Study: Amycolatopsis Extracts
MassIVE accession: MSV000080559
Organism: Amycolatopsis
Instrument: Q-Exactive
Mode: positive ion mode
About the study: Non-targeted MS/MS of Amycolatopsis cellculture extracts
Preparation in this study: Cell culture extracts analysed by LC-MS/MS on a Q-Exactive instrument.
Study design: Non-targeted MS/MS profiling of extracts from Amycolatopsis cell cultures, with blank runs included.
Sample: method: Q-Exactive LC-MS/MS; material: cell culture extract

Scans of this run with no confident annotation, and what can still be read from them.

add_spectrum(id="S1", precursor_mz=566.4808, z="1+", rt_seconds=407, mzs=[149.096, 177.092, 193.122, 221.117, 223.097, 233.154, 241.107, 261.148, 279.158, 282.276, 283.282, 311.314, 475.379, 525.335], intensities=[280, 322, 1000, 469, 371, 331, 389, 590, 938, 305, 260, 417, 400, 288], annotation=["C10H13O+", "C11H13O2+", "C12H17O2+", "C13H17O3+", "C12H15O4+", "C15H21O2+", "C12H17O5+", "C16H21O3+", "C16H23O4+", "", "", "", "", ""])
-> Tentative composition C34H64NO5+. This scan alone may not settle the call.

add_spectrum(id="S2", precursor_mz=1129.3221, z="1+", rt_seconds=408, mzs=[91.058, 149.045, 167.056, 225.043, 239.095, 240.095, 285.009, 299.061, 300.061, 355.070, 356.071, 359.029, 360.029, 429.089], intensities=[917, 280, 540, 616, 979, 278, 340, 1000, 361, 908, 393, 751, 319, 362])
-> Likely siloxane background ion.

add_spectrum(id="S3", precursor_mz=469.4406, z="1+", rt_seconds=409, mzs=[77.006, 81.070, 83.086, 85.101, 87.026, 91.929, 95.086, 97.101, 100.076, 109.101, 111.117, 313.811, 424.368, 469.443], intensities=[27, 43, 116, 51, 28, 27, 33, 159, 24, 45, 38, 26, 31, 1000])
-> By mass alone: 111.117 C8H15+, 109.101 C8H13+, 100.076 C5H10NO+, 97.101 C7H13+, 95.086 C7H11+, 85.101 C6H13+, 83.086 C6H11+, 81.070 C6H9+.

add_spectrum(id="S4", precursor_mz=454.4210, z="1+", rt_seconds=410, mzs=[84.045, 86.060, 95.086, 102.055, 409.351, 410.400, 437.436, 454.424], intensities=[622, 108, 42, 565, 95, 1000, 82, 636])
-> By mass alone: 102.055 C4H8NO2+, 86.060 C4H8NO+, 84.045 C4H6NO+.

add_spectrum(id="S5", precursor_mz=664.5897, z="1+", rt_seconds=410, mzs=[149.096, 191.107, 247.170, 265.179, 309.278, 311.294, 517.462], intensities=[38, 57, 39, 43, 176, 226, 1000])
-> Tentative formulas, best first: C41H78NO5+ 0.70. Top candidate: [M+NH4]+ of C41H74O5. Assuming C41H78NO5+: fragments: 517.462 C34H61O3+, 311.294 C20H39O2+, 309.278 C20H37O2+, 265.179 C16H25O3+, 191.107 C12H15O2+.

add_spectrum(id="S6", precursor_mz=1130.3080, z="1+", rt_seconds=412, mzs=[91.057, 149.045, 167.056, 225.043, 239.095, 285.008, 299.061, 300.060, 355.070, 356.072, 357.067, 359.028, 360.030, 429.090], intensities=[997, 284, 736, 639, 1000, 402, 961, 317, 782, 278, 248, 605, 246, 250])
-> Likely siloxane background ion.

add_spectrum(id="S7", precursor_mz=601.4451, z="1+", rt_seconds=413, mzs=[175.073, 471.345, 486.368, 487.378, 545.382, 601.443], intensities=[204, 151, 313, 14, 50, 1000], annotation=["C9H12NaO2+", "C28H48NaO4+", "C29H51NaO4+•", "", "C31H54NaO6+ (C4H8 lost)", "precursor"])
-> Tentative composition C35H62NaO6+.

add_spectrum(id="S8", precursor_mz=593.5993, z="1+", rt_seconds=413, mzs=[309.326, 310.310, 327.337, 593.598], intensities=[282, 1000, 196, 100], annotation=["C20H41N2+", "C20H40NO+", "C20H43N2O+", "precursor"])
-> [M+H]+ of C38H76N2O2; probably CCCCCCCCCCCCCCCCCC(=O)NCCNC(=O)CCCCCCCCCCCCCCCCC or a near isomer. Class: Fatty Acyls.
Structure candidates for C38H76N2O2 [M+H]+, most likely first: CCCCCCCCCCCCCCCCCC(=O)NCCNC(=O)CCCCCCCCCCCCCCCCC (0.75) | something else (0.25)

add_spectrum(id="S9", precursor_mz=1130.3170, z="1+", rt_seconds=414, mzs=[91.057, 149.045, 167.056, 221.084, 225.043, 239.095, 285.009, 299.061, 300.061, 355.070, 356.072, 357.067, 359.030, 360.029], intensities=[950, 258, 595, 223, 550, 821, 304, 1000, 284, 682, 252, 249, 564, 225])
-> Likely siloxane background ion.

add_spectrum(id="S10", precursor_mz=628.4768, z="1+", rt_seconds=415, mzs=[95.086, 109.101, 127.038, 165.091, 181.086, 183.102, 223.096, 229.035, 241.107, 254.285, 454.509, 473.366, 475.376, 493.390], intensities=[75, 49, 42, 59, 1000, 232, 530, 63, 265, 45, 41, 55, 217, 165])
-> By mass alone: 95.086 C7H11+. Tentative formulas, best first: C33H67NNaO8+ 0.12.

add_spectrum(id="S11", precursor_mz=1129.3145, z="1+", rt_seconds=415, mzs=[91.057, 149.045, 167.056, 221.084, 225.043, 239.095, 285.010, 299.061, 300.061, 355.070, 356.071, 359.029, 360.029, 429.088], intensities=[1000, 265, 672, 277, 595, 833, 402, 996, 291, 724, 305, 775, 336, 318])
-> Likely siloxane background ion.

add_spectrum(id="S12", precursor_mz=664.6219, z="1+", rt_seconds=415, mzs=[81.070, 83.086, 95.086, 97.101, 109.101, 309.278, 311.294, 496.271, 517.461, 552.334, 664.624], intensities=[47, 50, 87, 71, 49, 760, 1000, 72, 151, 45, 584], annotation=["C6H9+", "C6H11+", "C7H11+", "C7H13+", "C8H13+", "C20H37O2+", "C20H39O2+", "", "", "", "precursor"])
-> C42H82NO4+; most likely C42H82NO4 as [M]+. No structure assigned. This scan alone may not settle the call.
Structure candidates for C42H82NO4 [M]+, most likely first: CCCCCCCCC=CCCCCCCCC(=O)OCC[N+](C)(C)CCOC(=O)CCCCCCCCCCCCCCCCC (in silico) (0.17) | something else (0.83)

add_spectrum(id="S13", precursor_mz=580.4913, z="1+", rt_seconds=416, mzs=[149.096, 191.107, 195.139, 215.143, 223.097, 247.169, 265.179, 275.164, 517.462, 527.443, 539.351, 545.457], intensities=[100, 194, 42, 50, 90, 47, 52, 75, 1000, 52, 189, 88], annotation=["C10H13O+", "C12H15O2+", "C12H19O2+", "C15H19O+", "C12H15O4+", "C16H23O2+", "C16H25O3+", "C17H23O3+", "C34H61O3+ (CH5NO2 lost)", "", "", "C35H61O4+ (H2O + NH3 lost)"])
-> C35H66NO5+; most likely C35H62O5 as [M+NH4]+. No structure assigned. This scan alone may not settle the call.

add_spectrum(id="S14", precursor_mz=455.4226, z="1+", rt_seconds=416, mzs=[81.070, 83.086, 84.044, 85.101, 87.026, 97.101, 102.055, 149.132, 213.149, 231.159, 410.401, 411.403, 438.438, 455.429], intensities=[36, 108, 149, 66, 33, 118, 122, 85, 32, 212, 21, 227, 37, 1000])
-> By mass alone: 149.132 C11H17+, 102.055 C4H8NO2+, 97.101 C7H13+, 85.101 C6H13+, 84.044 C4H6NO+, 83.086 C6H11+, 81.070 C6H9+.

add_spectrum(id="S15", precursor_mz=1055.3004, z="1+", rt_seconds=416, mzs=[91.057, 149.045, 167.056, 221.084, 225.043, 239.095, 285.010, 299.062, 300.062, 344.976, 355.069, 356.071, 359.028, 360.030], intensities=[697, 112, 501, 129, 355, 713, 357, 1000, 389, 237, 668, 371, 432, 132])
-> Likely siloxane background ion.

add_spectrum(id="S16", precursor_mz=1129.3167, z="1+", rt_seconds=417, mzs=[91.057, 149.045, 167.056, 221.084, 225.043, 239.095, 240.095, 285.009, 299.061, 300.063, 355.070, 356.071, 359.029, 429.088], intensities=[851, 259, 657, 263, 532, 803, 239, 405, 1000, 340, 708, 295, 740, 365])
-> Likely siloxane background ion.

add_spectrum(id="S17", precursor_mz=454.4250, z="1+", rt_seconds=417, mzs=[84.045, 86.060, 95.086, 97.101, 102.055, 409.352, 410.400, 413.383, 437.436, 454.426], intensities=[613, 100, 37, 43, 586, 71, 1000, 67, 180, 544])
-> Tentative formulas, best first: C28H56NO3+ 0.84. Top candidate: [M+H]+ of C28H55NO3. Assuming C28H56NO3+: assigned ions: 410.400 C26H52NO2+, 102.055 C4H8NO2+, 97.101 C7H13+, 86.060 C4H8NO+, 84.045 C4H6NO+.

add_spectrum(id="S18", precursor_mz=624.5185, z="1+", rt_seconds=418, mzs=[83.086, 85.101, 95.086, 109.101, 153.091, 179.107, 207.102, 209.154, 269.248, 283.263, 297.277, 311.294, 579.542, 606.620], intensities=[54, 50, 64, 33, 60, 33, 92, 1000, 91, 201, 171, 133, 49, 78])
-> By mass alone: 95.086 C7H11+, 83.086 C6H11+. Tentative formulas, best first: C37H70NO6+ 0.32.

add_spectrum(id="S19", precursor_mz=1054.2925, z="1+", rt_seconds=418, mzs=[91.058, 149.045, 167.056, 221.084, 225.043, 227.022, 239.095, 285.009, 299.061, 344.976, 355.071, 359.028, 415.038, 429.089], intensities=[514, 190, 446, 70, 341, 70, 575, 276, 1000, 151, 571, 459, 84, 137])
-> Likely siloxane background ion.

add_spectrum(id="S20", precursor_mz=582.5938, z="1+", rt_seconds=419, mzs=[281.295, 282.279, 299.305, 310.308, 537.536], intensities=[323, 1000, 241, 39, 289], annotation=["C18H37N2+", "C18H36NO+", "C18H39N2O+", "", "C34H69N2O2+ (C2H7N lost)"])
-> [M+NH4]+ of C36H72N2O2; a weak lead is N-[2-(hexadecanoylamino)ethyl]octadecanamide, CCCCCCCCCCCCCCCCCC(=O)NCCNC(=O)CCCCCCCCCCCCCCC or something close to it.
Structure candidates for C36H72N2O2 [M+NH4]+, most likely first: N-[2-(hexadecanoylamino)ethyl]octadecanamide, CCCCCCCCCCCCCCCCCC(=O)NCCNC(=O)CCCCCCCCCCCCCCC (0.65) | something else (0.35)

add_spectrum(id="S21", precursor_mz=601.4434, z="1+", rt_seconds=419, mzs=[81.937, 95.085, 107.031, 109.102, 119.904, 136.999, 231.136, 264.825, 353.037, 393.298, 545.390, 570.095, 574.473, 601.442], intensities=[39, 60, 36, 56, 36, 46, 473, 40, 43, 365, 61, 54, 47, 1000], annotation=["", "C7H11+", "", "C8H13+", "", "", "C13H20NaO2+", "", "", "C22H42NaO4+", "", "", "", "precursor"])
-> C35H62NaO6+; most likely C35H62O6 as [M+Na]+. No structure assigned. Another ion of the same compound would help confirm this.

add_spectrum(id="S22", precursor_mz=578.4811, z="1+", rt_seconds=420, mzs=[89.060, 133.086, 165.055, 179.034, 197.045, 208.169, 209.118, 235.097, 237.112, 289.143, 290.147, 505.388, 533.454, 578.482], intensities=[127, 103, 55, 244, 264, 83, 122, 185, 126, 96, 109, 91, 163, 1000], annotation=["", "", "C9H9O3+", "C9H7O4+", "C9H9O5+", "C13H22NO+", "C12H17O3+", "C13H15O4+", "C13H17O4+", "C17H21O4+", "", "C31H53O5+ (C4H11N lost)", "", "precursor"])
-> Tentative composition C35H64NO5+. This scan alone may not settle the call.

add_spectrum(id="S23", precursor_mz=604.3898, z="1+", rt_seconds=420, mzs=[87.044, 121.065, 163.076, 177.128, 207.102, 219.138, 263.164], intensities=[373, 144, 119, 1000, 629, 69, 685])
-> By mass alone: 87.044 C4H7O2+. Tentative formulas, best first: C27H58NO13+ 0.45.

add_spectrum(id="S24", precursor_mz=664.6254, z="1+", rt_seconds=421, mzs=[81.070, 83.086, 95.086, 109.101, 309.278, 311.294, 440.209, 496.269, 664.623], intensities=[76, 57, 77, 65, 709, 1000, 38, 52, 524], annotation=["C6H9+", "C6H11+", "C7H11+", "C8H13+", "C20H37O2+", "C20H39O2+", "", "", "precursor"])
-> C42H82NO4+; most likely C42H82NO4 as [M]+. No structure assigned.
Structure candidates for C42H82NO4 [M]+, most likely first: CCCCCCCCC=CCCCCCCCC(=O)OCC[N+](C)(C)CCOC(=O)CCCCCCCCCCCCCCCCC (in silico) (0.19) | something else (0.81)

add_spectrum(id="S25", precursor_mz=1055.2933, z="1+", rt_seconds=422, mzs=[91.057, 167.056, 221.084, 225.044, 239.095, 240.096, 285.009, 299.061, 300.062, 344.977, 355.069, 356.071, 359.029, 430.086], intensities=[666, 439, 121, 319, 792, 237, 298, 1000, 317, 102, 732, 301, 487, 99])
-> Likely siloxane background ion.

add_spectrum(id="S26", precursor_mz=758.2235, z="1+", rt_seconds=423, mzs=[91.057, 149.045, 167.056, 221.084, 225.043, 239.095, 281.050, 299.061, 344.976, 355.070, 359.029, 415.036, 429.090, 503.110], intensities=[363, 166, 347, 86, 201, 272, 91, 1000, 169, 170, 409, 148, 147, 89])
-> Likely siloxane background ion.

add_spectrum(id="S27", precursor_mz=537.5360, z="1+", rt_seconds=424, mzs=[214.890, 281.295, 282.279, 299.305, 537.538], intensities=[65, 286, 1000, 218, 89], annotation=["", "C18H37N2+", "C18H36NO+", "C18H39N2O+", "precursor"])
-> [M+H]+ of C34H68N2O2; probably N-[2-(hexadecanoylamino)ethyl]hexadecanamide, CCCCCCCCCCCCCCCC(=O)NCCNC(=O)CCCCCCCCCCCCCCC or a near isomer. Class: Fatty Acyls.
Structure candidates for C34H68N2O2 [M+H]+, most likely first: N-[2-(hexadecanoylamino)ethyl]hexadecanamide, CCCCCCCCCCCCCCCC(=O)NCCNC(=O)CCCCCCCCCCCCCCC (0.73) | 2-hexyl-N-[2-(2-hexyldecanoylamino)ethyl]decanamide, CCCCCCCCC(CCCCCC)C(=O)NCCNC(=O)C(CCCCCC)CCCCCCCC (0.04) | something else (0.23)

add_spectrum(id="S28", precursor_mz=605.5121, z="1+", rt_seconds=426, mzs=[83.086, 87.044, 89.060, 95.085, 163.076, 177.127, 178.131, 207.102, 208.105, 219.139, 263.164, 264.168, 323.256, 605.510], intensities=[27, 157, 20, 32, 30, 288, 165, 180, 106, 21, 156, 116, 222, 1000], annotation=["C6H11+", "C4H7O2+", "", "C7H11+", "C10H11O2+", "C12H17O+", "", "", "", "C14H19O2+", "", "", "C18H36NaO3+", "precursor"])
-> C36H70NaO5+; most likely C36H70O5 as [M+Na]+. No structure assigned. Another ion of the same compound would help confirm this.

add_spectrum(id="S29", precursor_mz=944.7009, z="1+", rt_seconds=426, mzs=[83.049, 85.065, 85.101, 95.086, 113.096, 243.158, 299.222, 327.254, 427.306, 455.336, 483.367, 769.549, 797.579, 825.609], intensities=[307, 118, 520, 106, 524, 103, 98, 158, 296, 413, 314, 287, 1000, 260], annotation=["C5H7O+", "C5H9O+", "C6H13+", "C7H11+", "C7H13O+", "C13H23O4+", "C17H31O4+", "C19H35O4+", "C24H43O6+", "C26H47O6+", "C28H51O6+", "C43H77O11+", "C45H81O11+", "C47H85O11+"])
-> Tentative composition C52H98NO13+.
Structure candidates for C52H94O13 [M+NH4]+, most likely first: CCCCCCC(=O)OCC(COCC(COC(=O)CCCCCC)(COC(=O)CCCCCC)COC(=O)CCCCCC)(COC(=O)CCCCCC)COC(=O)CCCCCC (0.13) | something else (0.87)
